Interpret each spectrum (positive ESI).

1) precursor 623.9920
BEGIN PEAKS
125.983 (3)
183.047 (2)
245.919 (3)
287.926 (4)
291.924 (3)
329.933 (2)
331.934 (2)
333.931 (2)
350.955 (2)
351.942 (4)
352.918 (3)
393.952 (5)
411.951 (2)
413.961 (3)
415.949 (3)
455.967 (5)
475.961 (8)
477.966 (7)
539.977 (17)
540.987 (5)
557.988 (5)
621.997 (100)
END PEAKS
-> Likely inorganic or metal-containing ion. Retention time: 15.4 min.

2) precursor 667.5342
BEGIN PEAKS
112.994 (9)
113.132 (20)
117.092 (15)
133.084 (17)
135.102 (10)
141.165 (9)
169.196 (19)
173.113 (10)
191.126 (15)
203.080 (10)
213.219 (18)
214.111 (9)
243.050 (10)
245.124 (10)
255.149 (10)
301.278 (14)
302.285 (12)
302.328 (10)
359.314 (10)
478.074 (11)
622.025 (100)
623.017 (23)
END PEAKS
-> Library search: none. No confident formula. Low-mass fragments fit 169.196 C12H25+, 141.165 C10H21+, 113.132 C8H17+. Retention time: 12.2 min.

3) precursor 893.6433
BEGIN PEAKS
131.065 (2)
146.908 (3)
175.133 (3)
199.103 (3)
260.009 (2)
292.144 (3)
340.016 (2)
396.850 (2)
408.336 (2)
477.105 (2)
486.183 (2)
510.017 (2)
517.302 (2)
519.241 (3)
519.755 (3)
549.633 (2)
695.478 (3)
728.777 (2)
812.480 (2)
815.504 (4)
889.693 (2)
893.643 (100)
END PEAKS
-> Tentative composition C50H95KO8P+. Another ion of the same compound would help confirm this. Retention time: 12.5 min.

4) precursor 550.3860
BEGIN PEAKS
104.105 (16)
104.141 (5)
112.060 (5)
125.001 (8)
166.064 (6) C12H8N+
178.818 (5)
181.955 (5)
184.073 (100) C5H15NO4P+
185.078 (6)
195.070 (5)
213.051 (5) C6H14O6P+
229.925 (6)
236.002 (5)
252.969 (5)
258.113 (12)
265.029 (5)
342.192 (5)
461.258 (6)
473.316 (7)
515.077 (5)
533.384 (5)
550.382 (32) C28H57NO7P+ precursor
END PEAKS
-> Tentatively the lipid LPC 20:1 (C28H56NO7P, [M+H]+). Retention time: 9.8 min.

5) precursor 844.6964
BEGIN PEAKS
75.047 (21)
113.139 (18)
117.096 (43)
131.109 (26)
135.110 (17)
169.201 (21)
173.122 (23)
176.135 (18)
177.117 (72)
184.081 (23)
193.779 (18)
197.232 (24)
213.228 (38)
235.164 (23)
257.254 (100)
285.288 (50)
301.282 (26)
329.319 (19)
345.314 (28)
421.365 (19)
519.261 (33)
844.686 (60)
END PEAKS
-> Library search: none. No confident formula. Retention time: 12.6 min.

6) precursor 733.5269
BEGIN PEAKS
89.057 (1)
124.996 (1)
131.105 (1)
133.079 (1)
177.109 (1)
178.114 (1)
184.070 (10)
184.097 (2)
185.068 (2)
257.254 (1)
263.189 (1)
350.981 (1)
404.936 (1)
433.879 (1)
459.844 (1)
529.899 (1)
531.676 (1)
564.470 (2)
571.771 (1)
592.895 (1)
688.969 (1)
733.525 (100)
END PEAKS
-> Tentative composition C42H74N2O6P+. Retention time: 12.1 min.

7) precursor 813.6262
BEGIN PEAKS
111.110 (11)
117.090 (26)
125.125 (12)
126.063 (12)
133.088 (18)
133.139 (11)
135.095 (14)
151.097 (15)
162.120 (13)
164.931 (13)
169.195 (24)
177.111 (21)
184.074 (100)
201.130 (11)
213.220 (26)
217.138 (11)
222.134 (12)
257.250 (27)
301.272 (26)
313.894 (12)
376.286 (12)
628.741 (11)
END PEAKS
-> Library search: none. No confident formula. Low-mass fragments fit 169.195 C12H25+. Retention time: 12.2 min.

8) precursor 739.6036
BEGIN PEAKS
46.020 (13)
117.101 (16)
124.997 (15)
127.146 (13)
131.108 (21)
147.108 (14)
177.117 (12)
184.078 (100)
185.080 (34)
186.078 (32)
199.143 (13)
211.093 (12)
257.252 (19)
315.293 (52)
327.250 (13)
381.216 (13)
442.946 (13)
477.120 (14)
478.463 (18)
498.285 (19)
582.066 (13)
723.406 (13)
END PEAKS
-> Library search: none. No confident formula. Low-mass fragments fit 131.108 C7H15O2+, 127.146 C9H19+, 117.101 C5H13N2O+. Retention time: 12.9 min.

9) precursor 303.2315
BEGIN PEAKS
91.053 (32) C7H7+
103.054 (29) C8H7+
105.068 (78) C8H9+
107.084 (27)
117.070 (48) C9H9+
119.085 (52) C9H11+
121.100 (29) C9H13+
129.067 (39)
131.083 (100)
133.102 (65) C10H13+
141.069 (37) C11H9+
145.103 (76)
159.117 (48) C12H15+
161.131 (24)
169.101 (29)
173.133 (44) C13H17+
175.148 (24) C13H19+
187.115 (31)
191.105 (31) C12H15O2+
219.141 (23)
243.212 (39) C18H27+
303.232 (23) C20H31O2+ precursor
END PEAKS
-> Ion formula C20H31O2+; adduct and structure open. Retention time: 9.4 min.

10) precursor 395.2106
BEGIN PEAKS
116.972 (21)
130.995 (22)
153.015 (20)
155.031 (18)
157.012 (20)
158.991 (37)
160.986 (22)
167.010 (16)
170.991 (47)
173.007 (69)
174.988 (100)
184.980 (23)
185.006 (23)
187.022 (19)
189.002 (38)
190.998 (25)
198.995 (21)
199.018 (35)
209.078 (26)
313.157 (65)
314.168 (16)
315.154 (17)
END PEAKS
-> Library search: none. No confident formula. Retention time: 11.6 min.

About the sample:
Organism: Homo sapiens
Mass spectrometer: maXis
Method: aqueous extract, maXis
Material: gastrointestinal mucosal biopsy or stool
Title: Human dataset
MassIVE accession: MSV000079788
